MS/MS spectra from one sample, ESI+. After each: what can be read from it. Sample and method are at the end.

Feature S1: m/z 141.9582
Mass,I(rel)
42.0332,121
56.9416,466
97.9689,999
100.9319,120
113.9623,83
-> Likely inorganic or metal-containing ion. It comes off at 21 s.

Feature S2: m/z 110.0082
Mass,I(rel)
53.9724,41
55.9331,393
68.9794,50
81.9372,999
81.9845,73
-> Likely inorganic or metal-containing ion. It comes off at 24 s.

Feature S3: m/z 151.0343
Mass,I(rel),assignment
66.0189,424,
68.9820,347,
110.0084,999,CH4NO5+ (loss of C2H3N)
-> Ion formula probably C3H7N2O5+. This ion alone may not settle the call. It comes off at 25 s.

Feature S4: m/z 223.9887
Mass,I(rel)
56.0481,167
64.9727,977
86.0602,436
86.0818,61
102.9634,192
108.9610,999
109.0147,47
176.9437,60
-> Likely inorganic or metal-containing ion. It comes off at 26 s.

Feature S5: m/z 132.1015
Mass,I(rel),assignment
41.0380,389,C3H5+ (loss of C3H9NO2)
43.0174,62,C2H3O+ (loss of C4H11NO)
43.0540,271,C3H7+ (loss of C3H7NO2)
44.0491,999,C2H6N+ (loss of C4H8O2)
46.0289,84,CH4NO+ (loss of C5H10O)
57.0575,90,
58.0652,70,C3H8N+ (loss of C3H6O2)
60.0446,47,C2H6NO+ (loss of C4H8O)
69.0697,781,C5H9+ (loss of CH5NO2)
70.0279,56,C3H4NO+ (loss of C3H10O)
74.0232,299,C2H4NO2+ (loss of C4H10)
86.0961,771,C5H12N+ (loss of CH2O2)
-> [M+H]+ of C6H13NO2; a weak lead is Leucine, CC(C)CC(N)C(=O)O or something close to it. Likely class: Carboxylic acids and derivatives. It comes off at 32 s.
Candidates for C6H13NO2 [M+H]+, with the chance of each: 0.62 Leucine, CC(C)CC(N)C(=O)O | 0.13 Isoleucine, CCC(C)C(N)C(=O)O | 0.25 something else

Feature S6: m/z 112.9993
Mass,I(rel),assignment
46.9669,116,
62.9630,999,
64.9778,93,
80.9733,707,H2O3P+ (loss of CH4O)
-> Tentatively Methyl dihydrogen phosphate, COP(=O)(O)O (CH5O4P, [M+H]+). Likely class: Organic phosphoric acids and derivatives. It comes off at 33 s.
Candidates for CH5O4P [M+H]+, with the chance of each: 0.60 Methyl dihydrogen phosphate, COP(=O)(O)O | 0.40 something else

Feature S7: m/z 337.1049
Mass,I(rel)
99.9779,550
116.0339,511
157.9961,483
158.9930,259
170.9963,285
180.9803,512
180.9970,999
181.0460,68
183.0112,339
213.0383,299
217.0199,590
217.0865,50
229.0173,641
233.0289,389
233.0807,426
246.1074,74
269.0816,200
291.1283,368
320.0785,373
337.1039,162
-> Losses from the precursor: NH3 to 320.0785. Low-mass fragments fit 116.0339 C4H6NO3+. Formula candidates: C12H21N2O7S+ 0.46. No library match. It comes off at 44 s.

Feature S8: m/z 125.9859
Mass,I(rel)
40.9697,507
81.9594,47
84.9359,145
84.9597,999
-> Likely inorganic or metal-containing ion. It comes off at 47 s.

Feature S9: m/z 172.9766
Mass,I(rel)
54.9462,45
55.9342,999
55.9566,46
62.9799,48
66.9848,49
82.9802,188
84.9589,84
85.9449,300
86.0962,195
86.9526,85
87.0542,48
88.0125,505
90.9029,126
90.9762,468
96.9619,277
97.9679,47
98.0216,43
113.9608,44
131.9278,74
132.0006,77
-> Likely inorganic or metal-containing ion. It comes off at 50 s.

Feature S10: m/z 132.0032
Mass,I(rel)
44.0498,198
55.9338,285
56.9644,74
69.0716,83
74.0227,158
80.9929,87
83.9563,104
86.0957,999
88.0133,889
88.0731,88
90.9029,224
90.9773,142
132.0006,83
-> Likely salt cluster ion: C3H4NO2Na2+. This scan alone may not settle the call. It comes off at 63 s.

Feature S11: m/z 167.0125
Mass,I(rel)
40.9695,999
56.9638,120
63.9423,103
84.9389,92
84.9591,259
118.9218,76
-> Likely inorganic or metal-containing ion. It comes off at 68 s.

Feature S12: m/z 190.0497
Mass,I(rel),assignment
144.0438,999,C9H6NO+ (loss of CH2O2)
172.0388,460,C10H6NO2+ (loss of H2O)
190.0497,884,C10H8NO3+ precursor
-> [M+H]+ of C10H7NO3, probably Kynurenic acid, O=C(O)c1cc(=O)c2ccccc2[nH]1. It comes off at 75 s.
Candidates for C10H7NO3 [M+H]+, with the chance of each: 0.78 Kynurenic acid, O=C(O)c1cc(=O)c2ccccc2[nH]1 | 0.04 8-hydroxy-2-quinolinecarboxylic acid, O=C(O)c1ccc2cccc(O)c2n1 | 0.18 something else

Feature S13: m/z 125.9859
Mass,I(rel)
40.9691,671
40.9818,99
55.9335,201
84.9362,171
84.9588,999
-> Likely inorganic or metal-containing ion. It comes off at 76 s.

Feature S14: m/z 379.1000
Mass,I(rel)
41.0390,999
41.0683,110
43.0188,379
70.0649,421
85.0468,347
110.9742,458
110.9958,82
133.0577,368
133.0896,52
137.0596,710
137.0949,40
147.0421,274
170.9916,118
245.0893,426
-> Low-mass fragments fit 70.0649 C4H8N+, 43.0188 C2H3O+, 41.0390 C3H5+. No formula scored well. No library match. It comes off at 79 s.

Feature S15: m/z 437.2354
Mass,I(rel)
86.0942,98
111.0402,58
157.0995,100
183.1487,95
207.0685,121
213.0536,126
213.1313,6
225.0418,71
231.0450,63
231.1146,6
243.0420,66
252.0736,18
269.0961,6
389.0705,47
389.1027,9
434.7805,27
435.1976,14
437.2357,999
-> Ion formula probably C18H38NaO10+. This ion alone may not settle the call. It comes off at 81 s.

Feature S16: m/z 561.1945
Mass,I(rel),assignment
81.0324,104,C5H5O+
127.0396,102,C6H7O3+
133.0604,272,
154.0758,53,
157.1021,170,
212.1156,35,C13H17NaO+•
231.1368,85,C15H19O2+
249.1480,297,C15H21O3+
267.1589,73,C15H23O4+
279.1188,46,C13H20NaO5+
295.1043,78,
321.1072,61,C18H18NaO4+
339.1016,24,C14H20NaO8+
345.1648,35,C18H26NaO5+
363.1768,122,
381.1870,52,
391.1465,93,
399.2588,31,
411.1491,80,
444.2124,40,
480.1520,101,
480.1754,49,
480.4479,45,
529.2896,22,
542.8029,48,
543.2772,22,
551.7075,76,
561.1956,999,C26H34NaO12+ precursor
-> Ion formula probably C26H34NaO12+. It comes off at 84 s.

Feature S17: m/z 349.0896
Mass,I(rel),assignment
61.0289,17,C2H5O2+
85.0282,8,C4H5O2+
86.0959,10,
163.0389,12,C9H7O3+
169.0474,36,C6H10NaO4+
171.1131,18,
185.0422,195,C6H10NaO5+
185.0953,10,C13H13O+
187.0364,149,C9H8NaO3+
216.9756,11,
229.0159,13,
274.0781,11,
282.0212,17,
300.1029,8,
332.1085,8,
349.0892,999,C15H18NaO8+ precursor
-> Ion C15H18NaO8+, likely [M+Na]+ of C15H18O8; structure open. It comes off at 84 s.
Candidates for C15H18O8 [M+Na]+, with the chance of each: 0.16 O=C(O)C=Cc1ccc(OC2OC(CO)C(O)C(O)C2O)cc1 | 0.05 O=C(O)C=Cc1ccccc1OC1OC(CO)C(O)C(O)C1O | 0.79 something else

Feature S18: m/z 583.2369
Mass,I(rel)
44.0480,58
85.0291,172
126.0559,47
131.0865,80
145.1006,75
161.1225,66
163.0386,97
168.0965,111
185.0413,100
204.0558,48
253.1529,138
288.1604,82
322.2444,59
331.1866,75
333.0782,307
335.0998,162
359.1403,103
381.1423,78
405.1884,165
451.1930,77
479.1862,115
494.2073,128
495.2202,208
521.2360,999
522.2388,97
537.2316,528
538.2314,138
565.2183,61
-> Losses from the precursor: CH2O2 to 537.2316. Low-mass fragments fit 145.1006 C11H13+, 85.0291 C4H5O2+. No formula scored well. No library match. It comes off at 86 s.

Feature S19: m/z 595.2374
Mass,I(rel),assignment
111.0045,166,C3H4NaO3+
111.0407,85,C4H8NaO2+
133.0997,40,C10H13+
142.0773,52,
143.0852,41,C11H11+
157.1001,393,C12H13+
171.1181,40,
203.0519,999,C6H12NaO6+
249.0897,142,
273.0912,40,C19H13O2+
285.1096,63,
291.1238,48,C16H19O5+
309.1464,41,
383.0745,40,
429.1524,65,C21H26NaO8+
447.1612,128,C21H28NaO9+
-> Ion C27H40NaO13+, likely [M+Na]+ of C27H40O13; structure open. Likely class: Prenol lipids. It comes off at 90 s.

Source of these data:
Source: Thapsia garganica
Preparation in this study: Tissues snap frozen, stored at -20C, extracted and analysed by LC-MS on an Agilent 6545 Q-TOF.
Dataset: Thapsia Chemical Defense
Tags: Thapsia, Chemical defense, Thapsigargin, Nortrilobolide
